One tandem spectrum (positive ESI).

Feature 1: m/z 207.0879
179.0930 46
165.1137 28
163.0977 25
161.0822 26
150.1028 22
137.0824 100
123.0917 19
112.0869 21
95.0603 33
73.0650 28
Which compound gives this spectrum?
Best ion formula, uncertain: C9H11N4O2+. This scan alone may not settle the call. tR 7.8 min.
Annotated peaks: 95.0603 C5H7N2+; 123.0917 C7H11N2+ (C2N2O2 lost); 137.0824 C6H9N4+ (C3H2O2 lost); 161.0822 C8H9N4+ (CH2O2 lost); 163.0977 C8H11N4+ (CO2 lost); 179.0930 C8H11N4O+ (CO lost)

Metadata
Sample metadata: a blank or control run
